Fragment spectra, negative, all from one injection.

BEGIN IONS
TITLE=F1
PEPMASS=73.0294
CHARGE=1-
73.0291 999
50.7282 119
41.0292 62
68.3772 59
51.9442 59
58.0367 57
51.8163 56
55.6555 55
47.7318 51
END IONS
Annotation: Tentative composition C3H5O2-. Eluted at 3.3 min. Energy setting: 35.

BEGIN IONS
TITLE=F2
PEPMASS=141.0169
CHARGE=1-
59.0134 999 C2H3O2-
END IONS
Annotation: Composition C4H6NaO4-; not identified further. Another ion of the same compound would help confirm this. Eluted at 3.4 min. Energy setting: 35.

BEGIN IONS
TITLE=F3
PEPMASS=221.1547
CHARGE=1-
221.1538 999 precursor
59.0134 198 C2H3O2-
123.9016 59
164.0838 54 C10H12O2-•
73.0291 52 C3H5O2-
178.9836 36
53.0093 35
199.8879 33
206.1262 33
94.9853 31
98.9985 30
131.0310 30
END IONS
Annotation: Composition C14H21O2-; not identified further. A better scan would help confirm this. Eluted at 3.4 min. Energy setting: 35.

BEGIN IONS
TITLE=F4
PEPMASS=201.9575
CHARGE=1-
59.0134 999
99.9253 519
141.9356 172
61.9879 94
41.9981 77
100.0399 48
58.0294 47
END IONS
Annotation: Precursor loses C2H4O2 to 141.9356. Formula: undetermined. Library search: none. Eluted at 3.4 min. Energy setting: 35.

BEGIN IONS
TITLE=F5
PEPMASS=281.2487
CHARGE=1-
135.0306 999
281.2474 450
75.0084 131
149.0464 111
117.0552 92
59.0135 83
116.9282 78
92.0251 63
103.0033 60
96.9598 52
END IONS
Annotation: Composition C18H33O2-; not identified further. Much of the strong signal is not assigned to this ion. Eluted at 3.5 min. Energy setting: 35.

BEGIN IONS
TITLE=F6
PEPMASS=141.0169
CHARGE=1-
59.0134 999 C2H3O2-
END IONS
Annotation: Composition C4H6NaO4-; not identified further. Another ion of the same compound would help confirm this. Eluted at 3.5 min. Energy setting: 35.

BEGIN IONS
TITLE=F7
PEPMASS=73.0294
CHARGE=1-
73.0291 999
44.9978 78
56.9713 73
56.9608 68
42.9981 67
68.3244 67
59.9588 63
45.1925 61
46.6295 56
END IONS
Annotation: Tentative composition C3H5O2-. Eluted at 3.5 min. Energy setting: 35.

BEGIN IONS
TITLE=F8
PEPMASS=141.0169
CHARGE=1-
59.0134 999 C2H3O2-
END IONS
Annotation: Composition C4H6NaO4-; not identified further. Another ion of the same compound would help confirm this. Eluted at 3.6 min. Energy setting: 35.

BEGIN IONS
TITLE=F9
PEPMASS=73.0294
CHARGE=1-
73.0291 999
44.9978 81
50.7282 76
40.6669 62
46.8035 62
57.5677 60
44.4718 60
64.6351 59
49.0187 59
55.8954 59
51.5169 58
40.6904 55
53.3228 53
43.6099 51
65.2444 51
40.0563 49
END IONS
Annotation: Composition C3H5O2-; not identified further. Eluted at 3.6 min. Energy setting: 35.

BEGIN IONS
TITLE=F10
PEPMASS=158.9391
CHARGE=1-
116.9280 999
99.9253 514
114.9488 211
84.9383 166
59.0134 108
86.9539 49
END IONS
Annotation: Reads as inorganic or metal-containing ion. Eluted at 3.6 min. Energy setting: 35.

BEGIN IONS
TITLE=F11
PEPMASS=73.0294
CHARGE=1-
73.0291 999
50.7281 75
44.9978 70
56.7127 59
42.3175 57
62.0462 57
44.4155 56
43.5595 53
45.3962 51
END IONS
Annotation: Composition C3H5O2-; not identified further. A better scan would help confirm this. Eluted at 3.7 min. Energy setting: 35.

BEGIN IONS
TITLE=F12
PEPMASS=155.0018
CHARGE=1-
59.0134 999 C2H3O2-
END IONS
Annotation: Tentative composition C3H7O5S-. Eluted at 3.7 min. Energy setting: 35.

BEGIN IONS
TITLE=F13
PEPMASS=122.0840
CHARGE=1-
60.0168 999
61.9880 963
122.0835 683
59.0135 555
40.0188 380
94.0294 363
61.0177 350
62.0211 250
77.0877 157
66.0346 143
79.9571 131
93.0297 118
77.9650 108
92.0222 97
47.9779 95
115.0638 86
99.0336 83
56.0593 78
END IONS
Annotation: Low-mass fragments fit 66.0346 C4H4N-. Formula: undetermined. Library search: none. Eluted at 3.7 min. Energy setting: 35.

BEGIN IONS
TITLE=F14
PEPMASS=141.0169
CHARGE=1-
59.0134 999 C2H3O2-
END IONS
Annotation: Composition C4H6NaO4-; not identified further. Another ion of the same compound would help confirm this. Eluted at 3.7 min. Energy setting: 35.

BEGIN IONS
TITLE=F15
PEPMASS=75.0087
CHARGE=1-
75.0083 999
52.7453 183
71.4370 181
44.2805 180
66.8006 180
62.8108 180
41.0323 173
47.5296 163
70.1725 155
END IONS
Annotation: Tentative composition C2H3O3-. A better scan would help confirm this. Much of the strong signal is not assigned to this ion. Eluted at 3.7 min. Energy setting: 35.

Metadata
Organism or sample type: Homo sapiens
Instrument: Thermo Orbitrap Fusion Lumos Tribrid
Study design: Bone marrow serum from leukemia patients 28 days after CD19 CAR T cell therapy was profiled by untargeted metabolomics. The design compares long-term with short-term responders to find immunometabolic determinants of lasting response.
Sample: material: bone marrow serum; treatment: CD19 CAR T cell therapy; clinical group: leukemia, short-term responder to CD19 CAR T therapy; method: HILIC negative; time: day 28 after CAR T infusion
Study: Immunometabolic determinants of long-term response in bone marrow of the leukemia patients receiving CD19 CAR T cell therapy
